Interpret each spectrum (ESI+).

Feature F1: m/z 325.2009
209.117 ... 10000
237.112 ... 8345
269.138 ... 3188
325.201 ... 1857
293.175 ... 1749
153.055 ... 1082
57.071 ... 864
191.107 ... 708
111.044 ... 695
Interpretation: Likely formula C18H28O5 ([M+H]+, ion C18H29O5+). (p = 0.84).
Fragment ions: 57.071 C4H9+; 111.044 C6H7O2+; 153.055 C8H9O3+; 191.107 C12H15O2+; 209.117 C12H17O3+; 237.112 C13H17O4+ (loss of C5H12O); 269.138 C14H21O5+ (loss of C4H8); 325.201 C18H29O5+ (precursor)

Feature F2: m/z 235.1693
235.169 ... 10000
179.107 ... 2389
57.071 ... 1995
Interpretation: [M+H]+ of C15H22O2, probably 3,5-Ditert-butyl-4-hydroxybenzaldehyde, CC(C)(C)c1cc(C=O)cc(C(C)(C)C)c1O. (p = 0.88).
Fragment ions: 57.071 C4H9+ from *C(C)(C)C; 179.107 C11H15O2+ from *c1cc(C=O)cc(C(C)(C)C)c1O; 235.169 C15H23O2+ (precursor)
Structure candidates for C15H22O2 [M+H]+, most likely first: 0.88 3,5-Ditert-butyl-4-hydroxybenzaldehyde, CC(C)(C)c1cc(C=O)cc(C(C)(C)C)c1O; 0.06 3,5-Di-tert-butylsalicylaldehyde, CC(C)(C)c1cc(C=O)c(O)c(C(C)(C)C)c1; 0.06 something else

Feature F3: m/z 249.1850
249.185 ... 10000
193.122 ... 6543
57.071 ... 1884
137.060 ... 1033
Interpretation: [M+H]+ of C16H24O2, probably 3',5'-Bis(tert-butyl)-4'-hydroxyacetophenone, CC(=O)c1cc(C(C)(C)C)c(O)c(C(C)(C)C)c1. (p = 0.76).
Fragment ions: 57.071 C4H9+ from *C(C)(C)C; 137.060 C8H9O2+; 193.122 C12H17O2+ from *c1cc(C(C)=O)cc(C(C)(C)C)c1O; 249.185 C16H25O2+ (precursor)
Structure candidates for C16H24O2 [M+H]+, most likely first: 0.76 3',5'-Bis(tert-butyl)-4'-hydroxyacetophenone, CC(=O)c1cc(C(C)(C)C)c(O)c(C(C)(C)C)c1; 0.03 1-(3,5-ditert-butyl-2-hydroxyphenyl)ethanone, CC(=O)c1cc(C(C)(C)C)cc(C(C)(C)C)c1O; 0.03 7-tert-butyl-2,2,8-trimethyl-3,4-dihydrochromen-6-ol, Cc1c2c(cc(O)c1C(C)(C)C)CCC(C)(C)O2; 0.18 something else

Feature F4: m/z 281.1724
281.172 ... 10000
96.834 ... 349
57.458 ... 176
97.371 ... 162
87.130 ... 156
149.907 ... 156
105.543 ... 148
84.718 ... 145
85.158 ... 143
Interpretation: Composition C14H26NaO4+; not identified further. This ion alone may not settle the call.

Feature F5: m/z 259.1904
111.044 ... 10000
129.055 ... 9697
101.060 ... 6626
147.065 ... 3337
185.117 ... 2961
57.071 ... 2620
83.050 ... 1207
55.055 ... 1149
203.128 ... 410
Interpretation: [M+H]+ of C14H26O4; probably Mono(2-ethylhexyl) adipate, CCCCC(CC)COC(=O)CCCCC(=O)O or a near isomer. (p = 0.82).
Fragment ions: 55.055 C4H7+; 57.071 C4H9+; 83.050 C5H7O+; 101.060 C5H9O2+; 111.044 C6H7O2+; 129.055 C6H9O3+; 147.065 C6H11O4+; 185.117 C10H17O3+ (loss of C4H10O); 203.128 C10H19O4+ (loss of C4H8)
Structure candidates for C14H26O4 [M+H]+, most likely first: 0.40 Mono(2-ethylhexyl) adipate, CCCCC(CC)COC(=O)CCCCC(=O)O; 0.04 Diisobutyl adipate, CC(C)COC(=O)CCCCC(=O)OCC(C)C; 0.56 something else

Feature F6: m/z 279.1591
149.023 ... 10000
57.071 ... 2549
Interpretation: Tentatively Dibutyl phthalate, CCCCOC(=O)c1ccccc1C(=O)OCCCC or a related isomer (C16H22O4, [M+H]+). (p = 0.55).
Fragment ions: 57.071 C4H9+; 149.023 C8H5O3+
Structure candidates for C16H22O4 [M+H]+, most likely first: 0.55 Dibutyl phthalate, CCCCOC(=O)c1ccccc1C(=O)OCCCC; 0.11 Diisobutyl phthalate, CC(C)COC(=O)c1ccccc1C(=O)OCC(C)C; 0.34 something else

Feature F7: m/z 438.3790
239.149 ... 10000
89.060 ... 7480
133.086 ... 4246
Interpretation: Likely formula C23H48O6 ([M+NH4]+, ion C23H52NO6+). (p = 0.89).
Fragment ions: 239.149 C10H23O6+
Structure candidates for C23H48O6 [M+NH4]+, most likely first: 0.13 2-[2-[2-[2-(2-tridecoxyethoxy)ethoxy]ethoxy]ethoxy]ethanol, CCCCCCCCCCCCCOCCOCCOCCOCCOCCO; 0.08 CCCCCCCCCCCC(C)OCCOCCOCCOCCOCCO (in silico); 0.03 CCCCCCCC(CCCCC)OCCOCCOCCOCCOCCO; 0.76 something else

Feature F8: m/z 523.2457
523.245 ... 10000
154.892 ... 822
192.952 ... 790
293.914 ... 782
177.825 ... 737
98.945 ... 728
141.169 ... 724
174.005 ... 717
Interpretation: Composition C29H40KO6+; not identified further. This ion alone may not settle the call.

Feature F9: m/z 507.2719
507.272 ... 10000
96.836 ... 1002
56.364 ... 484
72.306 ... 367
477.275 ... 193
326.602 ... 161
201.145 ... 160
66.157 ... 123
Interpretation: Composition C29H40NaO6+; not identified further. This ion alone may not settle the call.

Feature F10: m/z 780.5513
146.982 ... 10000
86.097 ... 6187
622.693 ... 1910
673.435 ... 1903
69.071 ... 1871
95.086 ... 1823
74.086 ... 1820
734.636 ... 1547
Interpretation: Likely formula C42H80NO8P ([M+Na]+, ion C42H80NNaO8P+). (p = 0.81).
Fragment ions: 69.071 C5H9+; 86.097 C5H12N+; 95.086 C7H11+; 146.982 C2H5NaO4P+

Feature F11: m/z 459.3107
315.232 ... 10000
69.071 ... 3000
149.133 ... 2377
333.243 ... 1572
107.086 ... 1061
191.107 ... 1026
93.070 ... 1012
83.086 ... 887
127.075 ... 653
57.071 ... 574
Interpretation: Composition C28H43O5+; not identified further. Likely class: Prenol lipids. (p = 0.98).
Fragment ions: 57.071 C4H9+; 69.071 C5H9+; 83.086 C6H11+; 93.070 C7H9+; 107.086 C8H11+; 127.075 C7H11O2+; 149.133 C11H17+; 191.107 C12H15O2+; 333.243 C21H33O3+

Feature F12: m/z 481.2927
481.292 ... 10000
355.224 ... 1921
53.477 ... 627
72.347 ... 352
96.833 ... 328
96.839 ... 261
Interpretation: Composition C28H42NaO5+; not identified further. This ion alone may not settle the call.

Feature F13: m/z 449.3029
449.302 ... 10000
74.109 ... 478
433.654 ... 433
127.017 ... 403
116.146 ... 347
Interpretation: Ion formula probably C28H42NaO3+. This ion alone may not settle the call.

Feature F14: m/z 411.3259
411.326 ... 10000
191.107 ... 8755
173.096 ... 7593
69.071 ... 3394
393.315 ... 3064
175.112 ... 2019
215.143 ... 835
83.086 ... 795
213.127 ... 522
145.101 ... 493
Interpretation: Composition C28H43O2+; not identified further. (p = 1.00).
Fragment ions: 69.071 C5H9+; 83.086 C6H11+; 145.101 C11H13+; 173.096 C12H13O+; 175.112 C12H15O+; 191.107 C12H15O2+; 213.127 C15H17O+; 215.143 C15H19O+; 411.326 C28H43O2+ (precursor)
Structure candidates, most likely first: 0.26 Ergosterol peroxide, CC(C)C(C)C=CC(C)C1CCC2C1(C)CCC1C23C=CC2(CC(O)CCC12C)OO3 as [M+H-H2O]+; 0.12 C=C(CCC(C)C1CCC2C3=C(CCC21C)C1(C)CCC(O)CC1=CC3=O)C(C)C as [M+H]+ (in silico); 0.62 something else

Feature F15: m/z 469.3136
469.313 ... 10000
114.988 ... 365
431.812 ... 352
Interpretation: Composition C24H46NaO7+; not identified further. This ion alone may not settle the call.

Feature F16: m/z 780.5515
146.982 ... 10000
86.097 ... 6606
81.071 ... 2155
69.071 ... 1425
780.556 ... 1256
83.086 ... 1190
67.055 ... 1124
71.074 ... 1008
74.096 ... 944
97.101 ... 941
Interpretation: Likely formula C42H80NO8P ([M+Na]+, ion C42H80NNaO8P+). Likely class: Glycerophospholipids. (p = 0.85).
Fragment ions: 67.055 C5H7+; 69.071 C5H9+; 74.096 C4H12N+; 81.071 C6H9+; 83.086 C6H11+; 86.097 C5H12N+; 97.101 C7H13+; 146.982 C2H5NaO4P+; 780.556 C42H80NNaO8P+ (precursor)

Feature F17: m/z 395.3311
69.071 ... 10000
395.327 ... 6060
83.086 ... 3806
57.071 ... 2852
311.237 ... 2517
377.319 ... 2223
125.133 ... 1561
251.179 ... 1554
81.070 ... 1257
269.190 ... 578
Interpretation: Ranked ion formulas (unconfirmed): C28H43O+ (51% of fragment height). Assuming C28H43O+: fragments: 311.237 C22H31O+, 125.133 C9H17+, 83.086 C6H11+, 81.070 C6H9+, 69.071 C5H9+, 57.071 C4H9+.

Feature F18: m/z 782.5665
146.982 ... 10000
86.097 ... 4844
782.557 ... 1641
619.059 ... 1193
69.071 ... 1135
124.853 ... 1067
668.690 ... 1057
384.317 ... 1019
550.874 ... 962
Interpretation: Ion formula probably C42H82NNaO8P+. (p = 0.51).
Fragment ions: 69.071 C5H9+; 86.097 C5H12N+; 146.982 C2H5NaO4P+

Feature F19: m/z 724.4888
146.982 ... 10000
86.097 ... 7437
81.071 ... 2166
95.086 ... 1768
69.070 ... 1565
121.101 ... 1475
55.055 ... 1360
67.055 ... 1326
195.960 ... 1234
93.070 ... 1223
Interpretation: Ion formula probably C38H72NNaO8P+. (p = 0.54).
Fragment ions: 55.055 C4H7+; 67.055 C5H7+; 69.070 C5H9+; 81.071 C6H9+; 86.097 C5H12N+; 93.070 C7H9+; 95.086 C7H11+; 121.101 C9H13+; 146.982 C2H5NaO4P+

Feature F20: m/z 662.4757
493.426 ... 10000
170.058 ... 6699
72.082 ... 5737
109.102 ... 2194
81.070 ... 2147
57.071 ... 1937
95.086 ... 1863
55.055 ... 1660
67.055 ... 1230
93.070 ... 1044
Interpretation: Ion formula probably C35H69NO8P+. (p = 0.80).
Fragment ions: 55.055 C4H7+; 57.071 C4H9+; 67.055 C5H7+; 72.082 C4H10N+; 81.070 C6H9+; 93.070 C7H9+; 95.086 C7H11+; 109.102 C8H13+; 170.058 C4H13NO4P+; 493.426 C31H57O4+

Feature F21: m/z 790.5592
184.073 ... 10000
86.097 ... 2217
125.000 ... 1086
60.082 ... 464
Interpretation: A weak lead: PC 34:2;O2, C42H80NO10P, [M+H]+. (p = 0.64).
Fragment ions: 60.082 C3H10N+; 86.097 C5H12N+; 125.000 C2H6O4P+; 184.073 C5H15NO4P+

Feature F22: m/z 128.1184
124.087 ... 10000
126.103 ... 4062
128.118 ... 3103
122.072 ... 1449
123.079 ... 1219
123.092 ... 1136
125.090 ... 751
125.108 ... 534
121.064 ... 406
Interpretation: Ion formula probably C6H14N3+. Much of the strong signal is not assigned to this ion.

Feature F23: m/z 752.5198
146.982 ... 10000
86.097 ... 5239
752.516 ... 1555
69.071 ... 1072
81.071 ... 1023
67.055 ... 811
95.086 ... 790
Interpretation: Likely the lipid PC 32:2 (C40H76NO8P, [M+Na]+). (p = 0.73).
Fragment ions: 67.055 C5H7+; 69.071 C5H9+; 81.071 C6H9+; 86.097 C5H12N+; 95.086 C7H11+; 146.982 C2H5NaO4P+; 752.516 C40H76NNaO8P+ (precursor)

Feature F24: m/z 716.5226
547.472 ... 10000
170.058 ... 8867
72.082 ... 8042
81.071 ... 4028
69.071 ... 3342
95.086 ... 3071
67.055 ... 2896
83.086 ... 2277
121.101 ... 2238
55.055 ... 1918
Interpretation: Tentatively CCCCCCC=CCCCCCCCC(=O)OCC(COP(=O)(O)OCCN(C)C)OC(=O)CCCCCCCC=CCCCCCC or a related isomer (C39H74NO8P, [M+H]+). (p = 0.53).
Fragment ions: 55.055 C4H7+; 67.055 C5H7+; 69.071 C5H9+; 72.082 C4H10N+; 81.071 C6H9+; 83.086 C6H11+; 95.086 C7H11+; 121.101 C9H13+; 170.058 C4H13NO4P+; 547.472 C35H63O4+
Structure candidates for C39H74NO8P [M+H]+, most likely first: 0.53 CCCCCCC=CCCCCCCCC(=O)OCC(COP(=O)(O)OCCN(C)C)OC(=O)CCCCCCCC=CCCCCCC; 0.07 CCCCCC=CCC=CCCCCCCCC(=O)OC(COC(=O)CCCCCCCCCCCCC)COP(=O)(O)OCCN(C)C; 0.06 CCCCCC=CCC=CCCCCCCCC(=O)OCC(COP(=O)(O)OCCN(C)C)OC(=O)CCCCCCCCCCCCC; 0.34 something else

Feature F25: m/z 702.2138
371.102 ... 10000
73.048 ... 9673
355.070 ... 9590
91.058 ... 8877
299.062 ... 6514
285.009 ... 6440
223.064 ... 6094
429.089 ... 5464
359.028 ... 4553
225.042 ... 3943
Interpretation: Reads as siloxane background ion. (p = 0.95).

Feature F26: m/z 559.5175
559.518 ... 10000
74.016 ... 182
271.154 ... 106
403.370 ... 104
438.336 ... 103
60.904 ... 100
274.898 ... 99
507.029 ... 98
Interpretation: Composition C34H68N2NaO2+; not identified further. This ion alone may not settle the call.

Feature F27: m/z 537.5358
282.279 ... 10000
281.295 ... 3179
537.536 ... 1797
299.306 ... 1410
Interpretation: [M+H]+ of C34H68N2O2; probably N-[2-(hexadecanoylamino)ethyl]hexadecanamide, CCCCCCCCCCCCCCCC(=O)NCCNC(=O)CCCCCCCCCCCCCCC or a near isomer. (p = 0.73).
Fragment ions: 281.295 C18H37N2+; 282.279 C18H36NO+; 537.536 C34H69N2O2+ (precursor)
Structure candidates for C34H68N2O2 [M+H]+, most likely first: 0.73 N-[2-(hexadecanoylamino)ethyl]hexadecanamide, CCCCCCCCCCCCCCCC(=O)NCCNC(=O)CCCCCCCCCCCCCCC; 0.04 2-hexyl-N-[2-(2-hexyldecanoylamino)ethyl]decanamide, CCCCCCCCC(CCCCCC)C(=O)NCCNC(=O)C(CCCCCC)CCCCCCCC; 0.23 something else

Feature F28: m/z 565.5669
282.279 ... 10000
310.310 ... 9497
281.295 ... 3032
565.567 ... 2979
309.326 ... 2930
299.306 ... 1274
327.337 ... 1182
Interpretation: [M+H]+ of C36H72N2O2; probably N-[2-(hexadecanoylamino)ethyl]octadecanamide, CCCCCCCCCCCCCCCCCC(=O)NCCNC(=O)CCCCCCCCCCCCCCC or a near isomer. (p = 0.73).
Fragment ions: 281.295 C18H37N2+; 282.279 C18H36NO+; 299.306 C18H39N2O+; 309.326 C20H41N2+; 327.337 C20H43N2O+; 565.567 C36H73N2O2+ (precursor)
Structure candidates for C36H72N2O2 [M+H]+, most likely first: 0.73 N-[2-(hexadecanoylamino)ethyl]octadecanamide, CCCCCCCCCCCCCCCCCC(=O)NCCNC(=O)CCCCCCCCCCCCCCC; 0.27 something else

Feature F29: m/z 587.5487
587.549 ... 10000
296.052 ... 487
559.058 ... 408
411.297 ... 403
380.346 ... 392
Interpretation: Composition C36H72N2NaO2+; not identified further. This ion alone may not settle the call.
